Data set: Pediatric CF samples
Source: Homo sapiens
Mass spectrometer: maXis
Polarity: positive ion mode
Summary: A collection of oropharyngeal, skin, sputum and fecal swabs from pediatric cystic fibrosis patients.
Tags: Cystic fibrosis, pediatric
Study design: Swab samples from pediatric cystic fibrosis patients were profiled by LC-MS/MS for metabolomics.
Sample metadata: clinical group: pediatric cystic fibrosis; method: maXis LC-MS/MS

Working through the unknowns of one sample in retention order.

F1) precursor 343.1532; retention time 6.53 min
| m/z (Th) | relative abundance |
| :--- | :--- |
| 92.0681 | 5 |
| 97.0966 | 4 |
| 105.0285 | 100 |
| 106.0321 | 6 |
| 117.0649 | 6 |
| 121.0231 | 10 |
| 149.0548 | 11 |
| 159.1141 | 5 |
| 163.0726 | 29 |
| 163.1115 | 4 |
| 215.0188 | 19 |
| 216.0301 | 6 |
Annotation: Composition C20H23O5+; not identified further. Some main peaks are unassigned, so the spectrum may be mixed.

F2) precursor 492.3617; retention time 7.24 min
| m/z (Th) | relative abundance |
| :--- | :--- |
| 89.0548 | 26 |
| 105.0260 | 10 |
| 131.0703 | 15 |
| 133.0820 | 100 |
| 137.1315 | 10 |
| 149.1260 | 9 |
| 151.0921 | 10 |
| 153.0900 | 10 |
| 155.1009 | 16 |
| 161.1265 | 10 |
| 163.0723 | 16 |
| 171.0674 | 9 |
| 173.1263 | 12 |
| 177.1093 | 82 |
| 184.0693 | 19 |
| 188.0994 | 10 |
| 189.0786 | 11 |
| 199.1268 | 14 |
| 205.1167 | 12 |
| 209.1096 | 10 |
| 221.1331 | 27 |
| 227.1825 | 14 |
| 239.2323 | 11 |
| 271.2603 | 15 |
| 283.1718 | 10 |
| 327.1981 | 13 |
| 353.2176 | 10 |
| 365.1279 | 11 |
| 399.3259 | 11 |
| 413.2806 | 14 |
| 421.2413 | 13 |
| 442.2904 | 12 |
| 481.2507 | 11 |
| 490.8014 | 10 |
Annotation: Small ions: 137.1315 C10H17+, 131.0703 C6H11O3+.

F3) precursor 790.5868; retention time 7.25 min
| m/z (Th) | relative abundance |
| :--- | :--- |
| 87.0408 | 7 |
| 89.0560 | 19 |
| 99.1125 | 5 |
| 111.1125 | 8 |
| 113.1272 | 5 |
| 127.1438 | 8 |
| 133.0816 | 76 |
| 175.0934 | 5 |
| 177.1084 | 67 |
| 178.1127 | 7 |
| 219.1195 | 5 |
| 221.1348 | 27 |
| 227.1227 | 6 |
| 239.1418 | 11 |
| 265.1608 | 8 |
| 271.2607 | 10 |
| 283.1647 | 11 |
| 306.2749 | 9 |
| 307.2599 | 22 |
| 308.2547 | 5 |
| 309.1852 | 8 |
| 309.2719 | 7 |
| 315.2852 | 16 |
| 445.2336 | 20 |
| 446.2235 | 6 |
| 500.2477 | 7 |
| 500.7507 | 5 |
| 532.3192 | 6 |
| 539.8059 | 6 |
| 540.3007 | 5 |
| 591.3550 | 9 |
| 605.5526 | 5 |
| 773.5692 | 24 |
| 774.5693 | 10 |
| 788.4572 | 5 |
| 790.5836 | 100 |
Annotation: Ion formula probably C39H84NO14+. A better scan would help confirm this. Some main peaks are unassigned, so the spectrum may be mixed.

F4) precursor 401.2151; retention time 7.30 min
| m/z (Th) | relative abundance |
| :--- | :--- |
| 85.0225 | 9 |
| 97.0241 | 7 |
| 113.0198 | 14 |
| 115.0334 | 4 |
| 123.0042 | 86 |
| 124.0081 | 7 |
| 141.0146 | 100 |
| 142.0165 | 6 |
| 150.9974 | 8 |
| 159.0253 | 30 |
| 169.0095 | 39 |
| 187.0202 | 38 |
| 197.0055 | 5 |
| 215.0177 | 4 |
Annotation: Likely formula C20H32O8 ([M+H]+, ion C20H33O8+). Some main peaks are unassigned, so the spectrum may be mixed.

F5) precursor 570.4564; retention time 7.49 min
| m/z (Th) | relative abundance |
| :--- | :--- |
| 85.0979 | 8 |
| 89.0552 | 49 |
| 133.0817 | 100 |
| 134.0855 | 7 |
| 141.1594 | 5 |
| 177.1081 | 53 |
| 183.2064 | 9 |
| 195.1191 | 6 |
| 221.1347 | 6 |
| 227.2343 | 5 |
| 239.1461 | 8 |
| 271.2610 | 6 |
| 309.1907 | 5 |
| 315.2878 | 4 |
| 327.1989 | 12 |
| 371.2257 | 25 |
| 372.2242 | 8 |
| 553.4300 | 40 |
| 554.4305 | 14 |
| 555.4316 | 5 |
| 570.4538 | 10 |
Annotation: Ion formula probably C29H64NO9+. A better scan would help confirm this. Some main peaks are unassigned, so the spectrum may be mixed.

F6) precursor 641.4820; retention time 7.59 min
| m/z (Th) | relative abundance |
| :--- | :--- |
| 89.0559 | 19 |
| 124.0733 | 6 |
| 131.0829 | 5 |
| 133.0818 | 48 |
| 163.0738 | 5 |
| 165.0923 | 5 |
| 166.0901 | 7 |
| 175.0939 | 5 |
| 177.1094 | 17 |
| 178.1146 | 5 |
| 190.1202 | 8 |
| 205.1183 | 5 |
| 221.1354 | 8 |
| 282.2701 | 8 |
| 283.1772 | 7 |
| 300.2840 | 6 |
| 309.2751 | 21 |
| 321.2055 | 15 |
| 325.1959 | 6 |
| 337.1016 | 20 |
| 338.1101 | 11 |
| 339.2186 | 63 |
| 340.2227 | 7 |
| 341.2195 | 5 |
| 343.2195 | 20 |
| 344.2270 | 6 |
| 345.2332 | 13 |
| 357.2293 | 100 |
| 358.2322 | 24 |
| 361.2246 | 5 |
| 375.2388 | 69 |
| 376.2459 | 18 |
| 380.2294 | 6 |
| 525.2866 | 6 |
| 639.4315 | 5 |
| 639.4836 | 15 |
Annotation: Ion formula probably C33H69O11+. A better scan would help confirm this. Some main peaks are unassigned, so the spectrum may be mixed.

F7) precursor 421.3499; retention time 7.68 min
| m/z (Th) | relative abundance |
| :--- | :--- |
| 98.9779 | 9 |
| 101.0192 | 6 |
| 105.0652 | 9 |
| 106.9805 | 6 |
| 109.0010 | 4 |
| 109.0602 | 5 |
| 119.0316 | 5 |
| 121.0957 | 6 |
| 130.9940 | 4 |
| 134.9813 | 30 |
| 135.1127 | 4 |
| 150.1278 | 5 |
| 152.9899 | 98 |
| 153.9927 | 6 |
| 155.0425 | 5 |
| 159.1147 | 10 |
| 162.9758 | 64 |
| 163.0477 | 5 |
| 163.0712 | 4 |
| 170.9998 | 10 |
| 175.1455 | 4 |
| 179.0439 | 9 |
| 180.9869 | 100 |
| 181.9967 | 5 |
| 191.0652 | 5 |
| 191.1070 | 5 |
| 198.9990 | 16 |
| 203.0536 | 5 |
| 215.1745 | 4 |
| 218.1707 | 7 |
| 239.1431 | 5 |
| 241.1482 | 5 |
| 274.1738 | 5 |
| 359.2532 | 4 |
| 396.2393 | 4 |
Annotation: Small ions: 150.1278 C10H16N+, 105.0652 C3H9N2O2+.

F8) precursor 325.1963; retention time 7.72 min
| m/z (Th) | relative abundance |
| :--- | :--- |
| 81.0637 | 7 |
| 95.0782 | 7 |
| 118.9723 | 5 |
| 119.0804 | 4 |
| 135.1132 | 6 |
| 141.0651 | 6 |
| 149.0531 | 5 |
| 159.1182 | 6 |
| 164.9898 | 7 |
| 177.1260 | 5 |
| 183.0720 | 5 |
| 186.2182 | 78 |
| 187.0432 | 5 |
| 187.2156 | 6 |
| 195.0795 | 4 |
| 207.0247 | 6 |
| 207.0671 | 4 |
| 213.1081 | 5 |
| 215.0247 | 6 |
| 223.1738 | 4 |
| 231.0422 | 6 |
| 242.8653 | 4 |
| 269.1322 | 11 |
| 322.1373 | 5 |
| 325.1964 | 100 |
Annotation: Ion formula probably C16H30NaO5+. Another ion of the same compound would help confirm this.

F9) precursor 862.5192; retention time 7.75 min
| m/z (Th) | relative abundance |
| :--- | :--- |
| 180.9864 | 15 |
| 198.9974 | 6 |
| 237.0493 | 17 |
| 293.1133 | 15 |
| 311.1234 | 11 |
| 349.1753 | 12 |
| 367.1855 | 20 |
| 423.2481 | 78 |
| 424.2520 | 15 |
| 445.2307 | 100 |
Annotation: Tentatively dibutyl 2-dibutoxyphosphorylbutanedioate, CCCCOC(=O)CC(C(=O)OCCCC)P(=O)(OCCCC)OCCCC (C20H39O7P, [2M+NH4]+). Another ion of the same compound would help confirm this.
Peaks: 293.1133 C12H22O6P+ | 311.1234 C12H24O7P+ | 349.1753 C16H30O6P+ | 367.1855 C16H32O7P+ | 423.2481 C20H40O7P+ | 445.2307 C21H35NO9+•

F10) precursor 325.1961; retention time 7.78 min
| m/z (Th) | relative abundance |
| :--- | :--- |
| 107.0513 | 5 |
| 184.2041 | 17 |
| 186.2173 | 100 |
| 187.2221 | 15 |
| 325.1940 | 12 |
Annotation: Ion formula probably C16H30NaO5+. Another ion of the same compound would help confirm this. Some main peaks are unassigned, so the spectrum may be mixed.

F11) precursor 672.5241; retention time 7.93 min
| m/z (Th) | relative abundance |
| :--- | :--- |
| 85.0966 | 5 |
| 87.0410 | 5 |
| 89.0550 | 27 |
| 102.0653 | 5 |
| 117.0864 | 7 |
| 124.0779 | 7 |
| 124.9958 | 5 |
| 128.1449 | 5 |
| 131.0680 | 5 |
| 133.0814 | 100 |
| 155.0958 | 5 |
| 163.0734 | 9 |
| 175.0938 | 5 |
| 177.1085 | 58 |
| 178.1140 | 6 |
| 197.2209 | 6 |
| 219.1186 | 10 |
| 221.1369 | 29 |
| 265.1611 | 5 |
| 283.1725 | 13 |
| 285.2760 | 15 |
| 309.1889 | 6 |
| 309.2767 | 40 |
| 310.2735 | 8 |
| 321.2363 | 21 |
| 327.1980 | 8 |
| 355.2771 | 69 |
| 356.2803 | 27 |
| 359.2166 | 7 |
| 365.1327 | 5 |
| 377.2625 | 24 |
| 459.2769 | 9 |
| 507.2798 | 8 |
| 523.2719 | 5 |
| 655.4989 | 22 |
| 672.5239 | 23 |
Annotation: Ion formula probably C34H74NO11+. A better scan would help confirm this. Some main peaks are unassigned, so the spectrum may be mixed.

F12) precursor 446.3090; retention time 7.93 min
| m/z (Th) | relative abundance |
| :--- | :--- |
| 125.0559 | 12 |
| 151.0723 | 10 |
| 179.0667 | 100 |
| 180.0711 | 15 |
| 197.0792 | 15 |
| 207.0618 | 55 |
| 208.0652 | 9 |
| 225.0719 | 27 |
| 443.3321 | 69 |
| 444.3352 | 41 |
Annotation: Ion formula probably C23H44NO7+. A better scan would help confirm this. Some main peaks are unassigned, so the spectrum may be mixed.

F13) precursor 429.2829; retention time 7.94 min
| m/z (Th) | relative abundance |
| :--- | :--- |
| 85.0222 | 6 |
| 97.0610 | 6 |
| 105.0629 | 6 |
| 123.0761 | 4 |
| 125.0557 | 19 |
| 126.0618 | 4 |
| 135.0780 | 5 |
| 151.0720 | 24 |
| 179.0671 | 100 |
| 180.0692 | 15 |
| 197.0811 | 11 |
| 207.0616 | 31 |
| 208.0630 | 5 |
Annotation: Ion formula probably C23H41O7+. A better scan would help confirm this. Some main peaks are unassigned, so the spectrum may be mixed.

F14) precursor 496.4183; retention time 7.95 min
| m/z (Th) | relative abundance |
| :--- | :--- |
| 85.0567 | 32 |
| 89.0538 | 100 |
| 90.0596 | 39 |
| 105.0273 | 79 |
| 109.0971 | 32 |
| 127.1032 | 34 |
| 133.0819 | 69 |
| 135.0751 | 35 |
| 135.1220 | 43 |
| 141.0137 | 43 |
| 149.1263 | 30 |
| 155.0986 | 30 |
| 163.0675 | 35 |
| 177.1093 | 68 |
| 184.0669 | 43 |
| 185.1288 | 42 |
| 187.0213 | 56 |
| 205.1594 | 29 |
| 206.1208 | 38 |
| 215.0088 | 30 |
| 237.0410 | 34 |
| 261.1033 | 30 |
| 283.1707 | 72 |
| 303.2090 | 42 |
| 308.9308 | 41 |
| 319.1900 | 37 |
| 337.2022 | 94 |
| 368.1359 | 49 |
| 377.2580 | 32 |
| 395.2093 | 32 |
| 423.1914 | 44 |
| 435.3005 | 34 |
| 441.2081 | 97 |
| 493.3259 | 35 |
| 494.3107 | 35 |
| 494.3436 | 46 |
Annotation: Ion formula probably C26H58NO7+. A better scan would help confirm this. Some main peaks are unassigned, so the spectrum may be mixed.

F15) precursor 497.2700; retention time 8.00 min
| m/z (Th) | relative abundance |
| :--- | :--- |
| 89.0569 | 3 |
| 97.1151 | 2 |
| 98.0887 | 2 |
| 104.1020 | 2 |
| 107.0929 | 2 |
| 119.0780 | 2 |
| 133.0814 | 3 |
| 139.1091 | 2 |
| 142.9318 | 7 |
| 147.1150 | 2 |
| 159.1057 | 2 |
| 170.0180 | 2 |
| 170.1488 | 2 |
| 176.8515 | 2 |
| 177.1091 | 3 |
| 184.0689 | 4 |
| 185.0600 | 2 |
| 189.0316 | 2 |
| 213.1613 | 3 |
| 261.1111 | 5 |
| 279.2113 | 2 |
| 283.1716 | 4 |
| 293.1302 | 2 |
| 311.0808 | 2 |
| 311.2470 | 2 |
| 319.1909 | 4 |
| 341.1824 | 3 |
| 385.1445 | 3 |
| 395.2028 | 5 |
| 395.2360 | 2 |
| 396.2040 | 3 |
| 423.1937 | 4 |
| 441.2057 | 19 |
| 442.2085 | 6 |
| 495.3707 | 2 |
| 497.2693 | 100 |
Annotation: Composition C24H42NaO9+; not identified further. Another ion of the same compound would help confirm this.

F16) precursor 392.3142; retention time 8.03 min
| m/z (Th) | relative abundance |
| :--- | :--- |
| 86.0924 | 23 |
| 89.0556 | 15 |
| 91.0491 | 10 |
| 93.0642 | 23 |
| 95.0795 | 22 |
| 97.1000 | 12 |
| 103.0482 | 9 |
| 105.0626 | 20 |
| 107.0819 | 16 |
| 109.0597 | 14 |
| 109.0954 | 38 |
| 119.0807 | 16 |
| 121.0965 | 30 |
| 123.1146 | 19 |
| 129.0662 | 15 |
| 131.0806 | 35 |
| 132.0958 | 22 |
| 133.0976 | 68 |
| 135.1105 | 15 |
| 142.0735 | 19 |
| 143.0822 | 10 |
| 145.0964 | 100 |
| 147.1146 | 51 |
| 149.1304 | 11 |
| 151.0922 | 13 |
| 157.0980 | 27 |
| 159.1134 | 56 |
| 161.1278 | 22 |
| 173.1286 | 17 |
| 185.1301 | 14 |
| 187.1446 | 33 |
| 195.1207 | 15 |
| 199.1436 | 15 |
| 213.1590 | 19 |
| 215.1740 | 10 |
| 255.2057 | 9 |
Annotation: Composition C24H42NO3+; not identified further. Some main peaks are unassigned, so the spectrum may be mixed.
